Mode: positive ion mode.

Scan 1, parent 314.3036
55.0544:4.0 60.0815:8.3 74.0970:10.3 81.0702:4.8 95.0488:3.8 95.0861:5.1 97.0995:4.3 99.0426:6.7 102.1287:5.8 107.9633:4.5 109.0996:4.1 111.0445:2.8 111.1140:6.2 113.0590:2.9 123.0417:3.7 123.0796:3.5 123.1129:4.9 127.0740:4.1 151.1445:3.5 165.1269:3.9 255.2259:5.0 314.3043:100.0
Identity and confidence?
Low-mass fragments fit 111.0445 C6H7O2+, 95.0861 C7H11+, 81.0702 C6H9+, 74.0970 C4H12N+, 60.0815 C3H10N+, 55.0544 C4H7+. Formula: undetermined. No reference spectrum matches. Retention time: 989 s.

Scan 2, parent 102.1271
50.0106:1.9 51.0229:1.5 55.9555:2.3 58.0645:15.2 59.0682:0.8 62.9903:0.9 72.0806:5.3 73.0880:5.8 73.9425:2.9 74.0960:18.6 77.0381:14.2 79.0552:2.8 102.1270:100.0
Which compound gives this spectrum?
C6H16N+; most likely C6H15N as [M+H]+. No structure assigned. Retention time: 978 s.
Chance of each structure for C6H15N [M+H]+: Triethylamine, CCN(CC)CC: 0.11 | hexylamine, CCCCCCN: 0.11 | 1,3-Dimethylbutylamine, CC(C)CC(C)N: 0.05 | butan-2-yl-methanidyl-methylazanium, [CH2-][NH+](C)C(C)CC: 0.04 | other: 0.69
Peak formulas, by exact mass: m/z 58.0645 C3H8N+ loss of C3H8 | m/z 72.0806 C4H10N+ loss of C2H6 | m/z 74.0960 C4H12N+ loss of C2H4 | m/z 102.1270 C6H16N+ precursor

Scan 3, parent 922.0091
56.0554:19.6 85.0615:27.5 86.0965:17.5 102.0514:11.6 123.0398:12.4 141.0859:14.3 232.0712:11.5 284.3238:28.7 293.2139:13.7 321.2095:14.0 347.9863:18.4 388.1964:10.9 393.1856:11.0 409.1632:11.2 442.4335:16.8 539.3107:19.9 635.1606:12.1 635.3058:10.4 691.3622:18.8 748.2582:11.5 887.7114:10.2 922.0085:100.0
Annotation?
Low-mass fragments fit 86.0965 C5H12N+. Formula: undetermined. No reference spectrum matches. Retention time: 939 s.

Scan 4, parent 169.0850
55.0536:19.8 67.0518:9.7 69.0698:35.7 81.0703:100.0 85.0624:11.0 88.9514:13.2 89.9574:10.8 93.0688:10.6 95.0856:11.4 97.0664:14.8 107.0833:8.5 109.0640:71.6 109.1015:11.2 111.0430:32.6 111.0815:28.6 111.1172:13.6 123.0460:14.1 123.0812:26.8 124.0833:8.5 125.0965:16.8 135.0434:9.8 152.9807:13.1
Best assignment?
Mass differences fit C2H4O2 to 109.0640. Low-mass fragments fit 125.0965 C8H13O+, 123.0812 C8H11O+, 109.1015 C8H13+, 95.0856 C7H11+, 81.0703 C6H9+, 69.0698 C5H9+, 55.0536 C4H7+. Formula: undetermined. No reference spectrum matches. Retention time: 957 s.

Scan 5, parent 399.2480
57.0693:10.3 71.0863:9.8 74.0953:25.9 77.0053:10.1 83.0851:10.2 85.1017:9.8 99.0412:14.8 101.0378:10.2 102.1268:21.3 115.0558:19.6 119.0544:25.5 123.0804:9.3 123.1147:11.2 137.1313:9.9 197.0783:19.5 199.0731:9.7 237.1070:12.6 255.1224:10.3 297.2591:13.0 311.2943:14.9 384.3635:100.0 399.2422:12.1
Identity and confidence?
Ion formula probably C18H36N2NaO6+. Retention time: 970 s.

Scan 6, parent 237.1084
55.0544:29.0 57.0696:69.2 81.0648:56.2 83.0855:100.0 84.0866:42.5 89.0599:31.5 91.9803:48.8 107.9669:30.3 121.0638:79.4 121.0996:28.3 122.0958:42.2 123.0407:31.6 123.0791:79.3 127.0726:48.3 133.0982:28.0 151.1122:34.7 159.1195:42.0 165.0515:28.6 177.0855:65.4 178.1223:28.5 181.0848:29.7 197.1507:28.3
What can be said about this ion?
Mass differences fit C2H4O2 to 177.0855. Low-mass fragments fit 151.1122 C10H15O+, 89.0599 C4H9O2+, 83.0855 C6H11+, 57.0696 C4H9+, 55.0544 C4H7+. Formula: undetermined. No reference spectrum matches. Retention time: 979 s.

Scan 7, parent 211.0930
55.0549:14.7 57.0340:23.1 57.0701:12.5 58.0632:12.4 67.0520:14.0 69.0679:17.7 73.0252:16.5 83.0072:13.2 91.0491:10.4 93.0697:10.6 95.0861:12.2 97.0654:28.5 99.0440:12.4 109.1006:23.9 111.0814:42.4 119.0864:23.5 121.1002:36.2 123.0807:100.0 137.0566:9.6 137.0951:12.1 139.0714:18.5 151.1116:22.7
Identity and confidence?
Low-mass fragments fit 109.1006 C8H13+, 97.0654 C6H9O+, 95.0861 C7H11+, 57.0701 C4H9+, 57.0340 C3H5O+, 55.0549 C4H7+. Formula: undetermined. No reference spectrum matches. Retention time: 958 s.

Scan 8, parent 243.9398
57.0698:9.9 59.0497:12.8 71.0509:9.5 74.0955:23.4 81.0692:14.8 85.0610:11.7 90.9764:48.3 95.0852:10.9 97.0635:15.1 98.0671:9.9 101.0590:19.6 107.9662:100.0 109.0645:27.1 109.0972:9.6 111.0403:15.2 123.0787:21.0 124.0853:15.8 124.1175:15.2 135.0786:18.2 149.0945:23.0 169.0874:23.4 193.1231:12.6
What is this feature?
Formula: undetermined. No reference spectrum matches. Retention time: 1003 s.

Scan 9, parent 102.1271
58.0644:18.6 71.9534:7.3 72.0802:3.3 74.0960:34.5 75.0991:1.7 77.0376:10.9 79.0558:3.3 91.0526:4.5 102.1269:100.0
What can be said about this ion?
C6H16N+; most likely C6H15N as [M+H]+. No structure assigned. Retention time: 939 s.
Chance of each structure for C6H15N [M+H]+: Triethylamine, CCN(CC)CC: 0.11 | hexylamine, CCCCCCN: 0.11 | 1,3-Dimethylbutylamine, CC(C)CC(C)N: 0.05 | butan-2-yl-methanidyl-methylazanium, [CH2-][NH+](C)C(C)CC: 0.04 | other: 0.69
Peak formulas, by exact mass: m/z 58.0644 C3H8N+ loss of C3H8 | m/z 72.0802 C4H10N+ loss of C2H6 | m/z 74.0960 C4H12N+ loss of C2H4 | m/z 102.1269 C6H16N+ precursor

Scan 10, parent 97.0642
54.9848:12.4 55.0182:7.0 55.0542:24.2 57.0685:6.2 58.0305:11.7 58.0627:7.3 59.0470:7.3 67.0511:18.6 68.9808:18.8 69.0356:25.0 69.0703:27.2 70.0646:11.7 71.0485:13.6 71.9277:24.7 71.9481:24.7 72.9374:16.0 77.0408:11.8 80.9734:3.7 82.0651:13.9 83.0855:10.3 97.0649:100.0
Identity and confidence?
Mass differences fit C2H2O to 55.0542. Low-mass fragments fit 69.0703 C5H9+, 55.0542 C4H7+, 55.0182 C3H3O+. Formula: undetermined. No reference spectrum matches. Retention time: 922 s.

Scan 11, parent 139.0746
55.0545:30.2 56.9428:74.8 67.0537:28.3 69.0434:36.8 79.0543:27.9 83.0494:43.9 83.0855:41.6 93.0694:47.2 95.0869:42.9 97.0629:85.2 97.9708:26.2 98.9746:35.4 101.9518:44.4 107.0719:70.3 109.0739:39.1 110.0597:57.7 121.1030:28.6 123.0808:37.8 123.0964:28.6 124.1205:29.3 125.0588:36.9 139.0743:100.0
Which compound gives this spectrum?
Mass differences fit C2H2O to 97.0629, CH2O2 to 93.0694. Low-mass fragments fit 123.0808 C8H11O+, 93.0694 C7H9+, 83.0855 C6H11+, 83.0494 C5H7O+, 79.0543 C6H7+, 67.0537 C5H7+, 55.0545 C4H7+. Formula: undetermined. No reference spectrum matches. Retention time: 972 s.

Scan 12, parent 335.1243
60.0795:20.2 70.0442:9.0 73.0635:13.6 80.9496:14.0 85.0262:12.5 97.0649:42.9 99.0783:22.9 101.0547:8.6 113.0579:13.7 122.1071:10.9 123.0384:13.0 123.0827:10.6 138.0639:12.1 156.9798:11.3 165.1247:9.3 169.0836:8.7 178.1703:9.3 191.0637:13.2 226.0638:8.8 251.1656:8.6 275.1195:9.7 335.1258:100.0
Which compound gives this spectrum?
Low-mass fragments fit 97.0649 C6H9O+. Formula: undetermined. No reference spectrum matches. Retention time: 943 s.

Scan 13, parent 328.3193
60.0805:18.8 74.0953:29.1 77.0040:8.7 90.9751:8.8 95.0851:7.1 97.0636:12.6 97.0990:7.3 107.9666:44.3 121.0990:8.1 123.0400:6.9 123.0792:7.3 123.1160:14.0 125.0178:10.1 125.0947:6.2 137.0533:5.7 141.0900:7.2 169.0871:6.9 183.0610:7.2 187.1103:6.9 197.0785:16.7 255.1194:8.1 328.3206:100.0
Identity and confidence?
Low-mass fragments fit 123.1160 C9H15+, 95.0851 C7H11+, 74.0953 C4H12N+, 60.0805 C3H10N+. Formula: undetermined. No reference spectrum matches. Retention time: 1001 s.

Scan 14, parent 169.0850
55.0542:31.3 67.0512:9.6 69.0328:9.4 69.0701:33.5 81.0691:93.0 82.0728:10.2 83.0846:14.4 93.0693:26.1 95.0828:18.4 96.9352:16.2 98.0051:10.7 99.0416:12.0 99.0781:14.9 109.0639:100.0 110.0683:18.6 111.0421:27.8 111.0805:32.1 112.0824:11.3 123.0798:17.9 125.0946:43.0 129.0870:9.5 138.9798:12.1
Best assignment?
Mass differences fit CO2 to 125.0946, CH2O2 to 123.0798, C2H4O2 to 109.0639, C2H2O3 to 95.0828. Low-mass fragments fit 93.0693 C7H9+, 83.0846 C6H11+, 81.0691 C6H9+, 69.0701 C5H9+, 55.0542 C4H7+. Formula: undetermined. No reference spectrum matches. Retention time: 990 s.

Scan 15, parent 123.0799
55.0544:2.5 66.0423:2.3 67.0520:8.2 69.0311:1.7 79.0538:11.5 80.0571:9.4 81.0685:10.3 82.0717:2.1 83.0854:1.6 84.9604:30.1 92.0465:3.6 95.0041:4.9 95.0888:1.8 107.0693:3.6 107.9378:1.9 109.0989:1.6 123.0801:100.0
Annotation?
Ion formula probably C8H11O+. The call may need more than this one scan. Retention time: 956 s.

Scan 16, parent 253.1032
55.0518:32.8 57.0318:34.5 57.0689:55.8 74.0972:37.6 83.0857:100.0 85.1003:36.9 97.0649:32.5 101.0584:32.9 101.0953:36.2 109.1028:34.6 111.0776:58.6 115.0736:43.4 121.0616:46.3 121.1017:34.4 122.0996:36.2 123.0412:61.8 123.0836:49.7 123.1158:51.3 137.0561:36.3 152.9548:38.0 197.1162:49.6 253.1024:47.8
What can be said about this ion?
Low-mass fragments fit 121.1017 C9H13+, 85.1003 C6H13+, 83.0857 C6H11+, 74.0972 C4H12N+, 57.0689 C4H9+. Formula: undetermined. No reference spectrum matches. Retention time: 949 s.

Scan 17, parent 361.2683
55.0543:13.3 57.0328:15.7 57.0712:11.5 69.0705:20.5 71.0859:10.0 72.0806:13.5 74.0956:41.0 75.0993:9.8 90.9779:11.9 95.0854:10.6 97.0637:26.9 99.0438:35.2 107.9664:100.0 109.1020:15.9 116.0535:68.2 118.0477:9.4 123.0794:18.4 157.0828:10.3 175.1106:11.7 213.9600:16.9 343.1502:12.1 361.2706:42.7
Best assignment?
Low-mass fragments fit 109.1020 C8H13+, 95.0854 C7H11+, 74.0956 C4H12N+, 72.0806 C4H10N+, 71.0859 C5H11+, 69.0705 C5H9+, 57.0328 C3H5O+, 55.0543 C4H7+. Formula: undetermined. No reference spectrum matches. Retention time: 989 s.

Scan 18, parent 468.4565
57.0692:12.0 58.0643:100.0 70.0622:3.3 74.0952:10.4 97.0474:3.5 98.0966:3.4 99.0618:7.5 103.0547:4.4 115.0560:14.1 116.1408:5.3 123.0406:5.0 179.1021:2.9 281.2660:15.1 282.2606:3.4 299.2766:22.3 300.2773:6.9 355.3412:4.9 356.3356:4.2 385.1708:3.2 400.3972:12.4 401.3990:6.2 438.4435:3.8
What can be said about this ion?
Low-mass fragments fit 58.0643 C3H8N+, 57.0692 C4H9+. Tentative formulas, best first: C33H58N+ 0.34. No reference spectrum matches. Retention time: 1002 s.

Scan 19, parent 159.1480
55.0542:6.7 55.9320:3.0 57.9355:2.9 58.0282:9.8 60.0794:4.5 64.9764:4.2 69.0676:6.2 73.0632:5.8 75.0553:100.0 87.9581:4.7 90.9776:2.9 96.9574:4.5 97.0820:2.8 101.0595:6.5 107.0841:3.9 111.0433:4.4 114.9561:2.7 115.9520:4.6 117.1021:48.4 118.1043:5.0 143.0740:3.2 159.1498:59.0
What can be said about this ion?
Low-mass fragments fit 117.1021 C5H13N2O+, 75.0553 C2H7N2O+, 58.0282 C2H4NO+, 55.0542 C4H7+. Formula: undetermined. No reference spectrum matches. Retention time: 942 s.

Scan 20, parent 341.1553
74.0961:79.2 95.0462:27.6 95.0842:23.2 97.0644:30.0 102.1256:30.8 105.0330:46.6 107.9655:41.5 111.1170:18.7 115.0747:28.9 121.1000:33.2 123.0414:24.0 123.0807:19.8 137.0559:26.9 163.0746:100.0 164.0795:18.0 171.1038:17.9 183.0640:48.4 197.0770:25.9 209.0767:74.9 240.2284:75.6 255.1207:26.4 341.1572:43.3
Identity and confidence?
Low-mass fragments fit 123.0807 C8H11O+, 111.1170 C8H15+, 74.0961 C4H12N+. Formula: undetermined. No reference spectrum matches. Retention time: 926 s.

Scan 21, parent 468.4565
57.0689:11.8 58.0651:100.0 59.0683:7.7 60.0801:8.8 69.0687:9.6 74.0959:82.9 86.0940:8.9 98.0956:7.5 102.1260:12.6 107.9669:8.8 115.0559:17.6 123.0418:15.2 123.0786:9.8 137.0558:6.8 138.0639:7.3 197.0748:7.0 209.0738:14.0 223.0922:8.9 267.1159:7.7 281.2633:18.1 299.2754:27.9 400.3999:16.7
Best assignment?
Low-mass fragments fit 98.0956 C6H12N+, 74.0959 C4H12N+, 60.0801 C3H10N+, 58.0651 C3H8N+, 57.0689 C4H9+. Tentative formulas, best first: C33H58N+ 0.33. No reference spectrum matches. Retention time: 964 s.

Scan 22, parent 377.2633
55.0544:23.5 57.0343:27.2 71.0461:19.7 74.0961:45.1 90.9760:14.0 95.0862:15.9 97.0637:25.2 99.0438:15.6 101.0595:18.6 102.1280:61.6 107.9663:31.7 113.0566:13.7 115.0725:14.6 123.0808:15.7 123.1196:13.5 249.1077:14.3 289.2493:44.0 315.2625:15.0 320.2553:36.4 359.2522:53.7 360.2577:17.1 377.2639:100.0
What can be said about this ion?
Mass differences fit H2O to 359.2522. Tentative formulas, best first: C18H37N2O6+ 0.61; C22H37N2OS+ 0.20. If right, neutral C18H36N2O6, [M+H]+. If C18H37N2O6+: assigned ions: 359.2522 C18H35N2O5+, 315.2625 C17H35N2O3+, 289.2493 C15H33N2O3+, 249.1077 C9H17N2O6+, 123.0808 C8H11O+, 102.1280 C6H16N+, 101.0595 C5H9O2+, 99.0438 C5H7O2+, 97.0637 C6H9O+, 95.0862 C7H11+, 74.0961 C4H12N+, 57.0343 C3H5O+, 55.0544 C4H7+. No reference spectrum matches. Retention time: 948 s.

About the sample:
Source given for the study: Homo sapiens
MS platform: 6545 Q-TOF LC/MS
Data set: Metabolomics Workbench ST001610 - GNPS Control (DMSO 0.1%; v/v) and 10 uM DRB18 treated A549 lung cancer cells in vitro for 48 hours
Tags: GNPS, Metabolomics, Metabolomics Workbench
